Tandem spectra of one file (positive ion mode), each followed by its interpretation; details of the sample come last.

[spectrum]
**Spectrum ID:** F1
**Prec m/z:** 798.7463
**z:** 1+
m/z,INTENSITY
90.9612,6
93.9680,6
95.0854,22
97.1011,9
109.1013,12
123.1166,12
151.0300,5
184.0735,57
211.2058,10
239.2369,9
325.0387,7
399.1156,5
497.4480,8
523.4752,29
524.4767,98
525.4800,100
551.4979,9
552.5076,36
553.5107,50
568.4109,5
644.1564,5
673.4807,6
Small ions: 123.1166 C9H15+, 109.1013 C8H13+, 97.1011 C7H13+, 95.0854 C7H11+. No confident formula. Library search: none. Eluted at 70.4 min.

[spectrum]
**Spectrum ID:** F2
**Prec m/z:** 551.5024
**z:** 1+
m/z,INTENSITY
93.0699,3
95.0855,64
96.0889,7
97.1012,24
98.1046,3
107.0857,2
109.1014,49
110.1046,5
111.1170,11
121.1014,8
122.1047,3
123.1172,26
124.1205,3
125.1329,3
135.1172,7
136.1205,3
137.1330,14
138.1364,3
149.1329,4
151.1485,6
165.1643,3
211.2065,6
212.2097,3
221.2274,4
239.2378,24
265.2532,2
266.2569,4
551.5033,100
Tentative composition C35H67O4+. A better scan would help confirm this. (p = 0.78). Eluted at 70.4 min.

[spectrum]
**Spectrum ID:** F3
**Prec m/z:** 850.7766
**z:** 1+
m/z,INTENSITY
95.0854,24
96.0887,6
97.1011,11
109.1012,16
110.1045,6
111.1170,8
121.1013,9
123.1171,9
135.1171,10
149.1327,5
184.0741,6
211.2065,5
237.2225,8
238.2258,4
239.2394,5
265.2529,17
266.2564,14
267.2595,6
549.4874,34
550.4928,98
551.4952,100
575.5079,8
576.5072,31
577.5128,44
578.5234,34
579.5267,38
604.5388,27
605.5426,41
Tentative composition C53H102NO6+. What was isolated is the M+2 isotope of that ion. Eluted at 70.4 min.

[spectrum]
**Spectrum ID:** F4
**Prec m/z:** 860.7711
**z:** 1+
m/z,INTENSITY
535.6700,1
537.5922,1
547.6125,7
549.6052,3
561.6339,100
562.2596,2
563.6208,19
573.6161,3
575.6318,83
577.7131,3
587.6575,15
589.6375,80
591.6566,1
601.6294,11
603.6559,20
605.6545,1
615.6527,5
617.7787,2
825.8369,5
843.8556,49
Assigned ions: 601.6294 C42H81O+, 561.6339 C40H81+. Tentative composition C54H102NO6+. Eluted at 70.1 min.

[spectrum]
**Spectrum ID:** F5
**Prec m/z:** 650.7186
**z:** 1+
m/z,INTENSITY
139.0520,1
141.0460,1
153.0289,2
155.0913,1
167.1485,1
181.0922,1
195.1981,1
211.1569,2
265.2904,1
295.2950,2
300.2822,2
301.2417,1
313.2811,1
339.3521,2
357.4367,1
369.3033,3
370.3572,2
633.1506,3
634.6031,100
Likely inorganic or metal-containing ion. A better scan would help confirm this. (p = 0.78). Eluted at 70.3 min.

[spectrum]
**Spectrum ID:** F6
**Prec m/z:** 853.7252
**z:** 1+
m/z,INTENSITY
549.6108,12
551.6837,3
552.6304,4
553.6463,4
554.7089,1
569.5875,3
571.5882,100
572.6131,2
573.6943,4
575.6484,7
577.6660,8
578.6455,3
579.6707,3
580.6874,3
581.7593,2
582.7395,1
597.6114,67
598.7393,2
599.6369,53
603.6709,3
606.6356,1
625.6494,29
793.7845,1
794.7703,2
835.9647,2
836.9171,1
Ion formula C53H98NaO6+; adduct and structure open. A better scan would help confirm this. Eluted at 70.5 min.

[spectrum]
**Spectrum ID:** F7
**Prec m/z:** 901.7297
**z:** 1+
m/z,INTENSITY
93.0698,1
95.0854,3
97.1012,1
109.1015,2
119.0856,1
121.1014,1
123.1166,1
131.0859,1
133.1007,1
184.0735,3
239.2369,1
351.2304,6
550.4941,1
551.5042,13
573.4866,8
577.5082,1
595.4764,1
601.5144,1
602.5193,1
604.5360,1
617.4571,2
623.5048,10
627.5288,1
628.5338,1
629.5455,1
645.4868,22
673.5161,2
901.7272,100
Tentative composition C57H98NaO6+. Eluted at 70.2 min.

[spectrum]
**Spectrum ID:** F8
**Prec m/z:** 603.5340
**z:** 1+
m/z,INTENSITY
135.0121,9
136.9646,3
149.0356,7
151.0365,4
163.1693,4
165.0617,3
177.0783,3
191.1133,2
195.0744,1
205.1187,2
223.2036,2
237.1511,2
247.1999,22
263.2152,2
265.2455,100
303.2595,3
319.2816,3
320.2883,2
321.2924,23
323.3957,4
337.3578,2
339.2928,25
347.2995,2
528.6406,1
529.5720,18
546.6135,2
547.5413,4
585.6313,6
Tentative composition C39H71O4+. A better scan would help confirm this. Some main peaks are unassigned, so the spectrum may be mixed. Eluted at 70.5 min.

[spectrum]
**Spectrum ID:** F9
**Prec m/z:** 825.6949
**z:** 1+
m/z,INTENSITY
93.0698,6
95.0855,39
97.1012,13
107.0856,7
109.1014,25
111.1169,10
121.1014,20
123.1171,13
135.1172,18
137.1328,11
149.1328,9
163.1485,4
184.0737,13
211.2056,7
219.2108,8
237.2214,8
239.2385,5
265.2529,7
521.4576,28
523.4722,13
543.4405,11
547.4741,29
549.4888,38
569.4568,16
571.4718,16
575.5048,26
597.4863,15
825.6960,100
Small ions: 135.1172 C10H15+, 121.1014 C9H13+, 109.1014 C8H13+, 97.1012 C7H13+, 95.0855 C7H11+. No confident formula. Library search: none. Eluted at 69.7 min.

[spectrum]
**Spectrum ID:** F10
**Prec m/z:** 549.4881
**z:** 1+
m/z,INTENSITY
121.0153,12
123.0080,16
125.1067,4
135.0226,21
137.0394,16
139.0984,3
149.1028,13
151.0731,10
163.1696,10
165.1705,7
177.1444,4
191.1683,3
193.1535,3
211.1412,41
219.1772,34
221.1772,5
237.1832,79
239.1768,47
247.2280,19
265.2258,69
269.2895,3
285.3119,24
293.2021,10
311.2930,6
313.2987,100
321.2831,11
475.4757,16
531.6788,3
Ion formula C35H65O4+; adduct and structure open. A better scan would help confirm this. Eluted at 70.6 min.

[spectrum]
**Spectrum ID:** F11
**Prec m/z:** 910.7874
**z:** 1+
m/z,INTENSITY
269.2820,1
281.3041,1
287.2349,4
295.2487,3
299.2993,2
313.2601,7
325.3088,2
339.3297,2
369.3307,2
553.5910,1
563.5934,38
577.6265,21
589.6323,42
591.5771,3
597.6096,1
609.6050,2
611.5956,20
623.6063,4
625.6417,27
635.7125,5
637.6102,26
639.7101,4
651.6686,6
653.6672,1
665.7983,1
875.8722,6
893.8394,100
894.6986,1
Tentative composition C58H104NO6+. Eluted at 70.1 min.

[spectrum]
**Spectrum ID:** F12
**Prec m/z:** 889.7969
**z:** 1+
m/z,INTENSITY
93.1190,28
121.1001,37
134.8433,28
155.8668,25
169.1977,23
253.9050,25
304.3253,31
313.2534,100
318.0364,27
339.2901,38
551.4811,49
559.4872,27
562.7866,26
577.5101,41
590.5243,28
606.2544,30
Tentative composition C55H105N2O6+. This ion alone may not settle the call. Eluted at 70.4 min.

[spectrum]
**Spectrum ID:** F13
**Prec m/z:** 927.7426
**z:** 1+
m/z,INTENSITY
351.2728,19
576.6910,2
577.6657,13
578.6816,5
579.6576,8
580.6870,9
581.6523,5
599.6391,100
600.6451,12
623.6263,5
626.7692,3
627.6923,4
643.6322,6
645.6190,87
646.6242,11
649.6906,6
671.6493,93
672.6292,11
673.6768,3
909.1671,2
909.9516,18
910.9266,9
Ion formula C59H100NaO6+; adduct and structure open. Likely class: Glycerolipids. A better scan would help confirm this. (p = 0.96). Eluted at 70.2 min.

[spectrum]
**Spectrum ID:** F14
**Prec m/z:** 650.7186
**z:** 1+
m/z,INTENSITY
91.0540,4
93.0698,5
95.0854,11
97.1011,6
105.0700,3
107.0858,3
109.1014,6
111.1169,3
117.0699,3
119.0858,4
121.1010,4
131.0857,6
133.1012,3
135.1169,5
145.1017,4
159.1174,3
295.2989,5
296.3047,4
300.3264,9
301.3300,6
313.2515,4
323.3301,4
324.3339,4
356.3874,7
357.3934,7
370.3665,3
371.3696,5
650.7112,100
Likely inorganic or metal-containing ion. A better scan would help confirm this. (p = 0.78). Eluted at 70.3 min.

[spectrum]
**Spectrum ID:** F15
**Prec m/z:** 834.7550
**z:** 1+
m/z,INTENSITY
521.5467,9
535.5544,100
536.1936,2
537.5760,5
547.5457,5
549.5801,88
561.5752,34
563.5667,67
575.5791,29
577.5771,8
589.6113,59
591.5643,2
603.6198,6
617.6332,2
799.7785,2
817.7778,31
Fragments: 575.5791 C39H75O2+, 547.5457 C37H71O2+. Tentative composition C52H100NO6+. Eluted at 70.0 min.

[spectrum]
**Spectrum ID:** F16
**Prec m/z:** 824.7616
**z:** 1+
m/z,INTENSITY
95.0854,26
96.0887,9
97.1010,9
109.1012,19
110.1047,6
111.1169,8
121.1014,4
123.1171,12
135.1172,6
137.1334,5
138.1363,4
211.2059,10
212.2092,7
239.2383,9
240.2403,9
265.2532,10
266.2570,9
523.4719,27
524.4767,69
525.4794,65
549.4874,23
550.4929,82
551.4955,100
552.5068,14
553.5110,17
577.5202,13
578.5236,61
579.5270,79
Tentative composition C51H100NO6+. What was isolated is the M+2 isotope of that ion. Eluted at 70.4 min.

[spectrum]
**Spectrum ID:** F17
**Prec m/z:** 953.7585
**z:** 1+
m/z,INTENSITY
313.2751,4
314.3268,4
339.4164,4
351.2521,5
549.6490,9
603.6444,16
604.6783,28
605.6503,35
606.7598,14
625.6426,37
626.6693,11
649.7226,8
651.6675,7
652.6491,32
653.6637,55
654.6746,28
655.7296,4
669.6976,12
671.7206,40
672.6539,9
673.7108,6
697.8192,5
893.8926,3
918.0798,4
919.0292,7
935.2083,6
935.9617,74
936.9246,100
Ion formula C61H102NaO6+; adduct and structure open. A better scan would help confirm this. Eluted at 70.4 min.

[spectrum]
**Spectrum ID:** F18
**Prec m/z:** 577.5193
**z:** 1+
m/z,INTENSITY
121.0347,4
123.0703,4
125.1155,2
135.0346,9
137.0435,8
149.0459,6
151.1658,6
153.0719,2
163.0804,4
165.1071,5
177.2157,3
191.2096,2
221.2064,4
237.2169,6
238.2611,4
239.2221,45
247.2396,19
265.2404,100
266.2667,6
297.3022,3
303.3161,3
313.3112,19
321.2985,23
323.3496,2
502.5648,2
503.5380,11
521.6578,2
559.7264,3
Tentative composition C37H69O4+. A better scan would help confirm this. Eluted at 70.4 min.

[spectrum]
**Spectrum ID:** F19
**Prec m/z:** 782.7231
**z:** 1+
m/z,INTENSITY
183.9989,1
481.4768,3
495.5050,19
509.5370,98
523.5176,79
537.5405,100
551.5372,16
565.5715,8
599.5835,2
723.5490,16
Tentative composition C48H96NO6+. Eluted at 70.0 min.

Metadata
Source: Homo sapiens
Mass spectrometer: LTQ Orbitrap Velos
Time: 0 hours
Material: Calu-3 2B4 cells
Treatment: icMERS-CoV infection
Method: lipidomics, positive mode
Project: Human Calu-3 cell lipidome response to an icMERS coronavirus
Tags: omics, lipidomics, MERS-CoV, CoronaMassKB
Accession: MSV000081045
